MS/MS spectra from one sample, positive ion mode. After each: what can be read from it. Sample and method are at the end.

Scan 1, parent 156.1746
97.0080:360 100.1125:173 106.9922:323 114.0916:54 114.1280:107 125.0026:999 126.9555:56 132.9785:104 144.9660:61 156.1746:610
Composition C10H22N+; not identified further. Some main peaks are unassigned, so the spectrum may be mixed. tR 35 s.

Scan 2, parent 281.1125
89.0602:349[C4H9O2+] 107.0718:267[C4H11O3+] 149.0727:104[C8H9N2O+] 175.0502:160[C9H7N2O2+] 193.0972:324[C10H13N2O2+] 203.0227:144 219.0762:999[C11H11N2O3+] 220.0832:101 221.0367:104 237.0869:344[C11H13N2O4+]
Best ion formula, uncertain: C13H17N2O5+. This scan alone may not settle the call. tR 45 s.
Structure candidates for C13H18N2O6 [M+H-H2O]+, most likely first: Cc1ccc(NC(=O)OCCO)cc1NC(=O)OCCO: 0.18 | other: 0.82

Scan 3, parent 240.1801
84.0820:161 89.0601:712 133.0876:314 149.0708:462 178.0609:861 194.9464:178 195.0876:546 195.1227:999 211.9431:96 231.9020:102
Likely formula C10H22O5 ([M+NH4]+, ion C10H26NO5+). Some main peaks are unassigned, so the spectrum may be mixed. tR 35 s.

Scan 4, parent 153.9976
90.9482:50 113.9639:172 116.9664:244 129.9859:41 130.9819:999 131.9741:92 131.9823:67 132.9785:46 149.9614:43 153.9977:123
Reads as inorganic or metal-containing ion. tR 48 s.

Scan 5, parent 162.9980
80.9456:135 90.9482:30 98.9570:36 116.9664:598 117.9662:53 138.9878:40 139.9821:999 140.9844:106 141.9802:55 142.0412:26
Reads as inorganic or metal-containing ion. tR 44 s.

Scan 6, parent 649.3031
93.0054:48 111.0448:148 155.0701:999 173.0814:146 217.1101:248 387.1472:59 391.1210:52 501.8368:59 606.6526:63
Formula candidates: C37H45O10+ (79% of fragment height). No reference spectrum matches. tR 47 s.

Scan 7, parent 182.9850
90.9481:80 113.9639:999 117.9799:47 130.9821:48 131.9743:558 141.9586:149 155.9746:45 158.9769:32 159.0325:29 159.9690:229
Reads as inorganic or metal-containing ion. tR 47 s.

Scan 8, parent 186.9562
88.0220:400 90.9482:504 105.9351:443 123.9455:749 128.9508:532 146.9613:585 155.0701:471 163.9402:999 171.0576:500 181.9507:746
Reads as inorganic or metal-containing ion. tR 32 s.

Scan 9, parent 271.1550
106.0655:59[C7H8N+] 108.0685:47 114.1293:35 123.0918:999[C7H11N2+] 124.0954:94 149.0707:66[C8H9N2O+] 156.1407:32 156.1747:885 157.1780:112 271.1555:78[precursor]
Best ion formula, uncertain: C15H19N4O+. tR 43 s.
Structure candidates for C15H18N4O [M+H]+, most likely first: 1,3-bis(5-amino-2-methylphenyl)urea, Cc1ccc(N)cc1NC(=O)Nc1cc(N)ccc1C: 0.45 | 1,3-bis(3-amino-4-methylphenyl)urea, Cc1ccc(NC(=O)Nc2ccc(C)c(N)c2)cc1N: 0.05 | 1,3-bis(3-amino-2-methylphenyl)urea, Cc1c(N)cccc1NC(=O)Nc1cccc(N)c1C: 0.03 | other: 0.47

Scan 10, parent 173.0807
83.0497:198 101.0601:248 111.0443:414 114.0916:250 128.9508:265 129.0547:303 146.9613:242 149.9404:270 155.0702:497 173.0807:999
Best ion formula, uncertain: C8H13O4+. May be an in-source fragment. tR 50 s.

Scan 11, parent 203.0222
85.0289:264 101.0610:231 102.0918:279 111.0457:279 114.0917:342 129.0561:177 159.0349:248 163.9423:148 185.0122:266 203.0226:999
Neutral losses: H2O to 185.0122. No formula scored well. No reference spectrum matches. tR 45 s.

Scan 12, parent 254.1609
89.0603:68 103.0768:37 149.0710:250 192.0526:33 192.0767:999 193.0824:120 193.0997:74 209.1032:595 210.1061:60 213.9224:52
Neutral losses: C2H7N to 209.1032. By mass alone: 89.0603 C4H9O2+. No formula scored well. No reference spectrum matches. tR 38 s.

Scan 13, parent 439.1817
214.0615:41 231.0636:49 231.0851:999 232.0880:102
Best ion formula, uncertain: C18H24N8NaO4+. This ion alone may not settle the call. tR 46 s.

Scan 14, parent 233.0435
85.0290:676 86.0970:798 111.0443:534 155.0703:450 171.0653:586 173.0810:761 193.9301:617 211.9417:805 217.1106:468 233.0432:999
No formula scored well. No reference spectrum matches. tR 37 s.

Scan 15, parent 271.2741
100.1124:30 114.1279:43[C7H16N+] 123.0918:170 124.0954:19 156.1404:15 156.1747:999[C10H22N+] 157.1781:126
Likely formula C16H34N2O ([M+H]+, ion C16H35N2O+). Likely class: Carboxylic acids and derivatives. tR 40 s.

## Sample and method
Sample origin: Homo sapiens
MS platform: Q Exactive
Study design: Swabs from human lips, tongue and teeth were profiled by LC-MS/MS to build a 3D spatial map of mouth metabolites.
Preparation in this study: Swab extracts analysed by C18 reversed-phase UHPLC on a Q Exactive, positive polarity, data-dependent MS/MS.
Material: mouth swab
Method: C18 RP-UHPLC, Q Exactive, positive mode
Study: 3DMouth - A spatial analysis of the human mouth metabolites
Tags: Human, Swab, Mouth, Teeth
